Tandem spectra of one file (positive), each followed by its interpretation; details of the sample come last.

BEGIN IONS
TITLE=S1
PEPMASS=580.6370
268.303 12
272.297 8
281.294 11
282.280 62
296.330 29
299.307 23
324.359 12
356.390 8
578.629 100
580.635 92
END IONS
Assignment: Candidate ion formulas, none certain: C39H82NO+ 0.41. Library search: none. Elutes at 10.5 min.

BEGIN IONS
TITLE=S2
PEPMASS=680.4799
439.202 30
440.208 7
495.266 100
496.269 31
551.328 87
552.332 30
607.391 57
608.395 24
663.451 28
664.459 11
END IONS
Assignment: Likely Tris(2,4-di-tert-butylphenyl)phosphate, CC(C)(C)c1ccc(OP(=O)(Oc2ccc(C(C)(C)C)cc2C(C)(C)C)Oc2ccc(C(C)(C)C)cc2C(C)(C)C)c(C(C)(C)C)c1 (C42H63O4P, [M+NH4]+). Likely class: Organic phosphoric acids and derivatives. Elutes at 10.2 min.
Possible structures for C42H63O4P [M+NH4]+ (probability): Tris(2,4-di-tert-butylphenyl)phosphate, CC(C)(C)c1ccc(OP(=O)(Oc2ccc(C(C)(C)C)cc2C(C)(C)C)Oc2ccc(C(C)(C)C)cc2C(C)(C)C)c(C(C)(C)C)c1, p=0.80; none of these, p=0.20
Peak assignments: 495.266 C30H40O4P+; 551.328 C34H48O4P+; 607.391 C38H56O4P+ loss of C4H11N

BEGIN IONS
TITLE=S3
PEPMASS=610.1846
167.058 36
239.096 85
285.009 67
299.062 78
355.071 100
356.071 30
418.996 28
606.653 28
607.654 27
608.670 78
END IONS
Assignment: Reads as siloxane background ion. This scan alone may not settle the call. Elutes at 10.1 min.

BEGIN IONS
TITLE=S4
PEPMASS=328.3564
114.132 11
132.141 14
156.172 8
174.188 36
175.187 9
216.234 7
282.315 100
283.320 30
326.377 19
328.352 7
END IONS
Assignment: Composition C21H46NO+; not identified further. This scan alone may not settle the call. Elutes at 10.1 min.

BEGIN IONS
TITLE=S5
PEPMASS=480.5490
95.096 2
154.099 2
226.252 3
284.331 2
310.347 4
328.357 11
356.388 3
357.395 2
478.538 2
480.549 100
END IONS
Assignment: Ion formula probably C33H70N+. Elutes at 9.8 min.

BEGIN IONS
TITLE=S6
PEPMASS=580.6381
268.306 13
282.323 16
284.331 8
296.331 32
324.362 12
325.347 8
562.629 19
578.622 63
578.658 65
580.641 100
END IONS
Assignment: Ion formula probably C39H82NO+. Elutes at 10.8 min.

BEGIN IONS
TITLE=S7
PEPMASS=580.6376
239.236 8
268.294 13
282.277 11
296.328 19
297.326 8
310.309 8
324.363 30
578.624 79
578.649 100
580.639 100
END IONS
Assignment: Ion formula probably C39H82NO+. Elutes at 10.1 min.

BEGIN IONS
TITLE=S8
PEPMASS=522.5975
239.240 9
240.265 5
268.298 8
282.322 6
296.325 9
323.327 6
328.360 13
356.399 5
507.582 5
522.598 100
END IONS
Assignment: Ion formula probably C36H76N+. Elutes at 11.2 min.

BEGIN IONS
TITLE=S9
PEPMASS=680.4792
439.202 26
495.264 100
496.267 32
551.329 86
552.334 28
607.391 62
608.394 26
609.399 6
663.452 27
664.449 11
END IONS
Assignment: Ion formula probably C42H67NO4P+. Elutes at 10.2 min.

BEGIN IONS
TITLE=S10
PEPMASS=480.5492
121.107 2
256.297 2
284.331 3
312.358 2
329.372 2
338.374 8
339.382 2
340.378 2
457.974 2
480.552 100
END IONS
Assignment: Ion formula probably C33H70N+. This scan alone may not settle the call. Elutes at 10.4 min.

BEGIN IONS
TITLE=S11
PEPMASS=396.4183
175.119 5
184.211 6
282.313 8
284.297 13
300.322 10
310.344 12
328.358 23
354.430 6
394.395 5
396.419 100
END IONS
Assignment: Ion formula probably C26H54NO+. Elutes at 10.2 min.

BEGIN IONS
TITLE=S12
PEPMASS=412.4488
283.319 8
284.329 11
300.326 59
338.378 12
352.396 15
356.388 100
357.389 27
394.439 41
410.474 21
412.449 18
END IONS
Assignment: Ion formula probably C27H58NO+. This scan alone may not settle the call. Elutes at 11.1 min.

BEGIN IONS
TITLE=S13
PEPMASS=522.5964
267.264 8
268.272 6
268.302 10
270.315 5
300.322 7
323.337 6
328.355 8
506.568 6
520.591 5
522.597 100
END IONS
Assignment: Composition C36H76N+; not identified further. Elutes at 11.3 min.

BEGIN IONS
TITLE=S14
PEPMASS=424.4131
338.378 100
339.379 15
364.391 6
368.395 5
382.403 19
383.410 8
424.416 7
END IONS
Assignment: Composition C27H54NO2+; not identified further. This scan alone may not settle the call. Elutes at 10.4 min.
Peak assignments: 338.378 C23H48N+ loss of C4H6O2; 424.416 C27H54NO2+ precursor

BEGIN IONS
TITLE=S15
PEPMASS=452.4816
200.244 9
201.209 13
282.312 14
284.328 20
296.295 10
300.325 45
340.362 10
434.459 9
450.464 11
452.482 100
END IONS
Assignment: Ion formula probably C30H62NO+. This scan alone may not settle the call. Elutes at 10.6 min.

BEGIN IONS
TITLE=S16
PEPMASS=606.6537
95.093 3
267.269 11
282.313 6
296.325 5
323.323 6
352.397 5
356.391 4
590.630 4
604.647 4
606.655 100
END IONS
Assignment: Reads as siloxane background ion. This scan alone may not settle the call. Elutes at 10.0 min.

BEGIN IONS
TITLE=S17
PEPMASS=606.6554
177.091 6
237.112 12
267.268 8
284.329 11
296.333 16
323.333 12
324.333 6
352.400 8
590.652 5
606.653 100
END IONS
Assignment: Reads as siloxane background ion. This scan alone may not settle the call. Elutes at 10.0 min.

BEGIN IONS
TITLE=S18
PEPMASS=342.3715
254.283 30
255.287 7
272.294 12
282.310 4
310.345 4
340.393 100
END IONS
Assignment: Ion formula probably C22H48NO+. This spectrum alone may not be enough to confirm it. Much of the strong signal is not assigned to this ion. Elutes at 10.5 min.

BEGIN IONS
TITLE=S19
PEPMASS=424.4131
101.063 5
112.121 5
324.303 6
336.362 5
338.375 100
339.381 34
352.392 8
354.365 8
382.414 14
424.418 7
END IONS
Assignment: Ion formula probably C27H54NO2+. This scan alone may not settle the call. Much of the strong signal is not assigned to this ion. Elutes at 10.4 min.

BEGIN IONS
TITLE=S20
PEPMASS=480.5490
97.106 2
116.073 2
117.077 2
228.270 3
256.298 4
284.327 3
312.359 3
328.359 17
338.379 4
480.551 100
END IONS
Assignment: Ion formula probably C33H70N+. Elutes at 9.9 min.

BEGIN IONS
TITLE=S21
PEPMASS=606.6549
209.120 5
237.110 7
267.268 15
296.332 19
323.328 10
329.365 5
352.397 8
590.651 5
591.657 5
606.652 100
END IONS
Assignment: Reads as siloxane background ion. This scan alone may not settle the call. Elutes at 9.9 min.

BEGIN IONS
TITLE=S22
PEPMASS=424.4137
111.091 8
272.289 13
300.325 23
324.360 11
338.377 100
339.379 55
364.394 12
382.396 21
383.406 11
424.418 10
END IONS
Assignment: Ion formula probably C27H54NO2+. This scan alone may not settle the call. Elutes at 11.0 min.

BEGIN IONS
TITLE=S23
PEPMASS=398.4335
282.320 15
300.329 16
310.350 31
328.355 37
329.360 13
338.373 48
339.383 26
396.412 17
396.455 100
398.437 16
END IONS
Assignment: Ion formula probably C26H56NO+. This scan alone may not settle the call. Elutes at 10.1 min.

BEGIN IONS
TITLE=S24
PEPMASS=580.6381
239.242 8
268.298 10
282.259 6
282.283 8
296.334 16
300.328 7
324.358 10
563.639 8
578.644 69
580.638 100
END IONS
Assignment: Ion formula probably C39H82NO+. This scan alone may not settle the call. Elutes at 11.3 min.

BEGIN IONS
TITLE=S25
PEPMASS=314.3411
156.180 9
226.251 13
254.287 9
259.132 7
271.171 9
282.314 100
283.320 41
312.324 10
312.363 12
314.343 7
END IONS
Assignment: Ion formula probably C20H44NO+. This scan alone may not settle the call. Elutes at 9.8 min.

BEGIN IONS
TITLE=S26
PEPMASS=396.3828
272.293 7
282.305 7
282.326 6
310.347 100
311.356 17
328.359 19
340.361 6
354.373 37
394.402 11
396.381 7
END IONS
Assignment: Ion formula probably C25H50NO2+. This scan alone may not settle the call. Elutes at 9.8 min.
Peak assignments: 310.347 C21H44N+ loss of C4H6O2; 328.359 C21H46NO+ loss of C4H4O; 340.361 C22H46NO+ loss of C3H4O; 354.373 C23H48NO+ loss of C2H2O

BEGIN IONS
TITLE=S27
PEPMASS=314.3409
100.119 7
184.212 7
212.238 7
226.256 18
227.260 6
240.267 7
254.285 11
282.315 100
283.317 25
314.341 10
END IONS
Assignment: Ion formula probably C20H44NO+. This scan alone may not settle the call. Elutes at 9.8 min.

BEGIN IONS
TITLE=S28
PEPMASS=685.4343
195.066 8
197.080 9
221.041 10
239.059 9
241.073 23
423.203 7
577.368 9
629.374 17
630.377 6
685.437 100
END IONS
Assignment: Composition C42H63NaO4P+; not identified further. This ion alone may not settle the call. Elutes at 9.9 min.

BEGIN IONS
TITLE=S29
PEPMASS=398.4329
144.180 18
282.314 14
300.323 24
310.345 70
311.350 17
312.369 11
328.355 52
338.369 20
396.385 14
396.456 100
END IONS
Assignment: Ion formula probably C26H56NO+. This scan alone may not settle the call. Elutes at 10.0 min.

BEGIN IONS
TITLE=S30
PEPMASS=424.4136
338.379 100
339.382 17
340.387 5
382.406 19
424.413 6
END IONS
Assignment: Ion formula probably C27H54NO2+. Elutes at 10.5 min.
Peak assignments: 338.379 C23H48N+ loss of C4H6O2; 382.406 C25H52NO+ loss of C2H2O; 424.413 C27H54NO2+ precursor

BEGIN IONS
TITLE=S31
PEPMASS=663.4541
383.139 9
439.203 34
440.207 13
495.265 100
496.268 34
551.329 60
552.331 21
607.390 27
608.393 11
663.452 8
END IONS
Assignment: Ion formula probably C42H64O4P+. This ion alone may not settle the call. Elutes at 10.2 min.

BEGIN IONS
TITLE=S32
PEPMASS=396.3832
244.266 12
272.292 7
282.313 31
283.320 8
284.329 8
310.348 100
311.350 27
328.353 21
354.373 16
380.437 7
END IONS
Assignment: Ion formula probably C25H50NO2+. This scan alone may not settle the call. Elutes at 9.9 min.
Peak assignments: 310.348 C21H44N+ loss of C4H6O2; 354.373 C23H48NO+ loss of C2H2O

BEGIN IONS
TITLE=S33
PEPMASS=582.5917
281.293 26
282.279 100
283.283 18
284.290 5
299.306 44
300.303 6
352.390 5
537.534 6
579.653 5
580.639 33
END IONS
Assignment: Tentatively N-[2-(hexadecanoylamino)ethyl]octadecanamide, CCCCCCCCCCCCCCCCCC(=O)NCCNC(=O)CCCCCCCCCCCCCCC or a related isomer (C36H72N2O2, [M+NH4]+). This scan alone may not settle the call. Elutes at 10.4 min.
Possible structures for C36H72N2O2 [M+NH4]+ (probability): N-[2-(hexadecanoylamino)ethyl]octadecanamide, CCCCCCCCCCCCCCCCCC(=O)NCCNC(=O)CCCCCCCCCCCCCCC, p=0.67; none of these, p=0.33
Peak assignments: 282.279 C18H36NO+; 299.306 C18H39N2O+; 300.303 C17H38N3O+

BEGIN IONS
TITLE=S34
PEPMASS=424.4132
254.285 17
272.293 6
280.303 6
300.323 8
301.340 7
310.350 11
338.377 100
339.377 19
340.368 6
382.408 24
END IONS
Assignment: Ion formula probably C27H54NO2+. This scan alone may not settle the call. Elutes at 11.0 min.

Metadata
MS platform: maXis
Study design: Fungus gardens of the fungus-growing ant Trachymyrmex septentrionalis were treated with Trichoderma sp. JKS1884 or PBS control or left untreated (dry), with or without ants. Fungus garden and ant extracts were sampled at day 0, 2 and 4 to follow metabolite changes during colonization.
Run type: blank
Dataset: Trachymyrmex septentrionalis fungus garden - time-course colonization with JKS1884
